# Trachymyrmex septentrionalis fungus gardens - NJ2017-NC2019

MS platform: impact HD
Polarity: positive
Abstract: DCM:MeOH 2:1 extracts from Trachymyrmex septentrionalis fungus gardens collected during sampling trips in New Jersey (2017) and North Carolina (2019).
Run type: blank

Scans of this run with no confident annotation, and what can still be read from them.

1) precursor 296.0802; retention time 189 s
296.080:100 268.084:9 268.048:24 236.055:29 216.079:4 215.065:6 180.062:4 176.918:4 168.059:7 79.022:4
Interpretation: Neutral losses: CO to 268.084, C2H4 to 268.048.

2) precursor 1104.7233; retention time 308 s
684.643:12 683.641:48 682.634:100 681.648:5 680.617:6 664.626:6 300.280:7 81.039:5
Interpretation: [M+H]+ of C54H106NO19P; a weak lead is MIPC-D (C24), CCCCCCCCCCCCCCCCCCCCCC(O)C(O)C(=O)NC(COP(=O)(O)OC1C(O)C(O)C(O)C(O)C1OC1OC(CO)C(O)C(O)C1O)C(O)C(O)CCCCCCCCCCCCCC or something close to it. Estimated probability 0.52.
Ranked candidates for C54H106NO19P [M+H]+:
- 16% MIPC-D (C24), CCCCCCCCCCCCCCCCCCCCCC(O)C(O)C(=O)NC(COP(=O)(O)OC1C(O)C(O)C(O)C(O)C1OC1OC(CO)C(O)C(O)C1O)C(O)C(O)CCCCCCCCCCCCCC
- 84% not listed
Peak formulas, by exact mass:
- 680.617 C42H82NO5+
- 682.634 C42H84NO5+

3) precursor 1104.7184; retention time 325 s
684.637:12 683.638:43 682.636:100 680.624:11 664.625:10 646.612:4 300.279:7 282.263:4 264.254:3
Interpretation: [M+H]+ of C54H106NO19P; a weak lead is MIPC-D (C24), CCCCCCCCCCCCCCCCCCCCCC(O)C(O)C(=O)NC(COP(=O)(O)OC1C(O)C(O)C(O)C(O)C1OC1OC(CO)C(O)C(O)C1O)C(O)C(O)CCCCCCCCCCCCCC or something close to it. Estimated probability 0.52.
Ranked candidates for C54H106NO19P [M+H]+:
- 16% MIPC-D (C24), CCCCCCCCCCCCCCCCCCCCCC(O)C(O)C(=O)NC(COP(=O)(O)OC1C(O)C(O)C(O)C(O)C1OC1OC(CO)C(O)C(O)C1O)C(O)C(O)CCCCCCCCCCCCCC
- 84% not listed
Peak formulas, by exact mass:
- 646.612 C42H80NO3+
- 664.625 C42H82NO4+
- 682.636 C42H84NO5+

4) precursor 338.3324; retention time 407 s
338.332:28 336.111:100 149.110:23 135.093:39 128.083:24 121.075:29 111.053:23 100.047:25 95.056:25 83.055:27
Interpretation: Not annotated.

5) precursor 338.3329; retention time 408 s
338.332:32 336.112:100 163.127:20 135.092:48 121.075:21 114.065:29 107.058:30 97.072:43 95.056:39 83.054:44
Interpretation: Small ions: 135.092 C8H11N2+.

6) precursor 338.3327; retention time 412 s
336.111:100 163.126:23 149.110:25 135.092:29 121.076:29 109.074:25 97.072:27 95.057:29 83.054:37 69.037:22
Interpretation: Small ions: 135.092 C8H11N2+, 121.076 C7H9N2+.

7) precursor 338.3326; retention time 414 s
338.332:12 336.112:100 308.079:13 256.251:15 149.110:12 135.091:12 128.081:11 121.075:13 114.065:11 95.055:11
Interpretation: Small ions: 128.081 C5H10N3O+.

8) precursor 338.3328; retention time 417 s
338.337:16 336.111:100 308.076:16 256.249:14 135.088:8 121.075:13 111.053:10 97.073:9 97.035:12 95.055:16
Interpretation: Unknown.

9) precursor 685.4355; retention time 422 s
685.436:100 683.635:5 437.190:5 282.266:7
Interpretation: Composition C42H63NaO4P+; not identified further. This ion alone may not settle the call.

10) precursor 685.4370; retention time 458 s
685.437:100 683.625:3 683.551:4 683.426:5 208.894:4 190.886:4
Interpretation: Composition C42H63NaO4P+; not identified further. This ion alone may not settle the call.

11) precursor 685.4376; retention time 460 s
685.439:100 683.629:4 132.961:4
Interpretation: Tentative composition C42H63NaO4P+. This ion alone may not settle the call.

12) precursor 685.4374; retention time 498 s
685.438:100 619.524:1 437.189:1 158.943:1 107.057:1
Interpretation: Composition C42H63NaO4P+; not identified further. This ion alone may not settle the call.

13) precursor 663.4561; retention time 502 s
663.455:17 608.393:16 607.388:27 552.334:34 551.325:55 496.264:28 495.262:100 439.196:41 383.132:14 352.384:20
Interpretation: Composition C42H64O4P+; not identified further. This scan alone may not settle the call.

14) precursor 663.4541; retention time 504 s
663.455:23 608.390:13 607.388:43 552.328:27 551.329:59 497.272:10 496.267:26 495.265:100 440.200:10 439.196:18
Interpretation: Likely Tris(2,4-di-tert-butylphenyl)phosphate, CC(C)(C)c1ccc(OP(=O)(Oc2ccc(C(C)(C)C)cc2C(C)(C)C)Oc2ccc(C(C)(C)C)cc2C(C)(C)C)c(C(C)(C)C)c1 (C42H63O4P, [M+H]+). Class: Organic phosphoric acids and derivatives. Estimated probability 0.84.
Ranked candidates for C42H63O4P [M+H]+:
- 84% Tris(2,4-di-tert-butylphenyl)phosphate, CC(C)(C)c1ccc(OP(=O)(Oc2ccc(C(C)(C)C)cc2C(C)(C)C)Oc2ccc(C(C)(C)C)cc2C(C)(C)C)c(C(C)(C)C)c1
- 16% not listed
Peak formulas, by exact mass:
- 495.265 C30H40O4P+
- 551.329 C34H48O4P+
- 663.455 C42H64O4P+ precursor

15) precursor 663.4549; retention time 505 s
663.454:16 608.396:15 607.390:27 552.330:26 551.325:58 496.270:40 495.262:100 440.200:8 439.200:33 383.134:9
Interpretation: Composition C42H64O4P+; not identified further. This scan alone may not settle the call.

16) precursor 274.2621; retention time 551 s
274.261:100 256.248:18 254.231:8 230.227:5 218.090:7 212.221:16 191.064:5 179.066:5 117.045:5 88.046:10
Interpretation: Not annotated.

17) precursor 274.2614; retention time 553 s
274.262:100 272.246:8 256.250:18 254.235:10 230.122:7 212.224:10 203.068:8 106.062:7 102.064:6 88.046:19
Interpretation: Neutral losses: H2O to 256.250.
